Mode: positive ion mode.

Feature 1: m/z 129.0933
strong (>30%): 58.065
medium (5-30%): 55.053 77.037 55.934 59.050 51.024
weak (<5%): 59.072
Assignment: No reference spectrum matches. No confident formula. Low-mass fragments fit 59.050 C3H7O+. Retention 0.7 min.

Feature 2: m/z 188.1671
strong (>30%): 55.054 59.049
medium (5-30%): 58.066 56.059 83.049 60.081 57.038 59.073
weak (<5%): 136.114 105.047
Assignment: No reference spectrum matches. No confident formula. Low-mass fragments fit 58.066 C3H8N+. Retention 0.7 min.

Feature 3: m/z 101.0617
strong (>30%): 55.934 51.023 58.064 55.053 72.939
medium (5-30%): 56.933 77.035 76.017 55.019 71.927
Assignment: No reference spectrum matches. No confident formula. Low-mass fragments fit 55.019 C3H3O+. Retention 0.7 min.

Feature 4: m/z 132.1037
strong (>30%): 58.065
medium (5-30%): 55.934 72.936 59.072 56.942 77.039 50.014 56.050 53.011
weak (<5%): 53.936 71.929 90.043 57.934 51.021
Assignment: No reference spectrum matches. No confident formula. Low-mass fragments fit 56.050 C3H6N+. Retention 0.7 min.

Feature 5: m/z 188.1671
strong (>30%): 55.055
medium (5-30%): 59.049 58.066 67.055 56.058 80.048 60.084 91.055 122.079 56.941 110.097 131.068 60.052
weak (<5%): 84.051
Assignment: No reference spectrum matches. No confident formula. Low-mass fragments fit 55.055 C4H7+. Retention 0.7 min.

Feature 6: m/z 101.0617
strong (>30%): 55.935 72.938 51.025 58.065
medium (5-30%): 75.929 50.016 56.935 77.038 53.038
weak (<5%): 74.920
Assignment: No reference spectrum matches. No confident formula. Retention 0.7 min.

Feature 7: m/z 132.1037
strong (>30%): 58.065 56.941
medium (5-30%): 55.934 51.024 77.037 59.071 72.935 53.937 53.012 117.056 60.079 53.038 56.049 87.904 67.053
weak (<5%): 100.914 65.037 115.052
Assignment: Likely formula C6H13NO2 ([M+H]+, ion C6H14NO2+). Retention 0.7 min.
Fragment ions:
- 51.024 C4H3+
- 53.038 C4H5+
- 56.049 C3H6N+
- 58.065 C3H8N+
- 67.053 C5H7+

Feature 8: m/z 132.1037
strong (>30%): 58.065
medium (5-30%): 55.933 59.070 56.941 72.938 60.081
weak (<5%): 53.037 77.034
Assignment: Likely formula C6H13NO2 ([M+H]+, ion C6H14NO2+). Retention 0.7 min.
Fragment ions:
- 58.065 C3H8N+
- 60.081 C3H10N+

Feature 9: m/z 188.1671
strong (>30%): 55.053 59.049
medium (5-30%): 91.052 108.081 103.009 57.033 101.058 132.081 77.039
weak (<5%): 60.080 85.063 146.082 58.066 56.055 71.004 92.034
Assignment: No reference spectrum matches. No confident formula. Retention 0.7 min.

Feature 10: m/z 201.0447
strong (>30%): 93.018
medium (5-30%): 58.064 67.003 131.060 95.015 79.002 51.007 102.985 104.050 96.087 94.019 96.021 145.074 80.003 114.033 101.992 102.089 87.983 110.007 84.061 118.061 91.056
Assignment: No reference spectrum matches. No confident formula. Low-mass fragments fit 104.050 C7H6N+, 58.064 C3H8N+. Retention 0.7 min.

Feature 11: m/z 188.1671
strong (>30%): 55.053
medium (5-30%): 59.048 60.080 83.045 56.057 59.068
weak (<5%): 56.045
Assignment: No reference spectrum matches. No confident formula. Retention 0.7 min.

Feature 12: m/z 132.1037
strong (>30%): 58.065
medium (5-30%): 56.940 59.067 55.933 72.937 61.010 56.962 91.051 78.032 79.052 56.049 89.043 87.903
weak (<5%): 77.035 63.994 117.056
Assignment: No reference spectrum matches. No confident formula. Retention 0.7 min.

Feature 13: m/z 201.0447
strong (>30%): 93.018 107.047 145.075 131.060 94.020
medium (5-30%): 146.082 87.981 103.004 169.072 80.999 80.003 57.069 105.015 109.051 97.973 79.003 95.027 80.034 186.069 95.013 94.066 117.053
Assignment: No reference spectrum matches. No confident formula. Low-mass fragments fit 94.066 C6H8N+. Retention 0.7 min.

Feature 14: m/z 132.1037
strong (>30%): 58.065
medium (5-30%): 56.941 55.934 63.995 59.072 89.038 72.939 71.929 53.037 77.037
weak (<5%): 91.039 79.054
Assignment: Likely formula C6H13NO2 ([M+H]+, ion C6H14NO2+). Retention 0.7 min.
Fragment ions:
- 58.065 C3H8N+
- 79.054 C6H7+

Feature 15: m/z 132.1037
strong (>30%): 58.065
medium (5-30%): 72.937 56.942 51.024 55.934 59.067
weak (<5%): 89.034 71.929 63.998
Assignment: Likely formula C6H13NO2 ([M+H]+, ion C6H14NO2+). Retention 0.7 min.
Fragment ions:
- 58.065 C3H8N+

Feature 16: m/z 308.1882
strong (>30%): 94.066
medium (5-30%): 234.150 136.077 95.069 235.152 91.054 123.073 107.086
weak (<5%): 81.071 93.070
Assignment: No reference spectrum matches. Candidate ion formulas, none certain: C14H30NO4S+ (score 0.47, explains 78%). Low-mass fragments fit 107.086 C8H11+, 94.066 C6H8N+. Retention 0.8 min.

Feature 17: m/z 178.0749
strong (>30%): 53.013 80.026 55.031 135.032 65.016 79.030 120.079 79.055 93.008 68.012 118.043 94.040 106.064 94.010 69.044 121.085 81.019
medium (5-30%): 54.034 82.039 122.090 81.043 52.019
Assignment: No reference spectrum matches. No confident formula. Low-mass fragments fit 69.044 C3H5N2+, 54.034 C3H4N+. Retention 0.8 min.

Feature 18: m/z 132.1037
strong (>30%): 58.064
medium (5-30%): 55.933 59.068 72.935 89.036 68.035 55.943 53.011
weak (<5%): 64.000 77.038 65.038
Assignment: Likely formula C6H13NO2 ([M+H]+, ion C6H14NO2+). Retention 0.8 min.
Fragment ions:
- 58.064 C3H8N+
- 65.038 C5H5+

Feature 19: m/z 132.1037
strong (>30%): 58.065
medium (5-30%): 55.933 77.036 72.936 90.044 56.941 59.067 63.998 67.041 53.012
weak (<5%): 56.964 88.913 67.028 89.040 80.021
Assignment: Likely formula C6H13NO2 ([M+H]+, ion C6H14NO2+). Retention 0.9 min.
Fragment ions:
- 58.065 C3H8N+

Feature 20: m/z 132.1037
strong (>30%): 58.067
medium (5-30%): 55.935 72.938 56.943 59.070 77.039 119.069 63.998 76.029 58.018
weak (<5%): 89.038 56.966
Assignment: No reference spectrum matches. No confident formula. Retention 0.9 min.

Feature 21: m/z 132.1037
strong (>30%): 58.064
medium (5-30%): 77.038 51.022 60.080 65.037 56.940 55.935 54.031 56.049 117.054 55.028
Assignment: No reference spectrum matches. No confident formula. Retention 0.9 min.

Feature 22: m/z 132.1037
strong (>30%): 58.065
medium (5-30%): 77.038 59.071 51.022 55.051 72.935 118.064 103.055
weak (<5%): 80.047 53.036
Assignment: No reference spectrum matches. No confident formula. Retention 0.9 min.

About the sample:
Source given for the study: Marine sponges, algae and tunicates
Study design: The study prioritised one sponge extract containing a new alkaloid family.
Extract: n-BuOH partition of EtOH extract
Material: marine sponge n-BuOH extract
Method: UPLC-QTOF MS/MS, Agilent 6545
Dataset: Marine Specimens Lab
Repository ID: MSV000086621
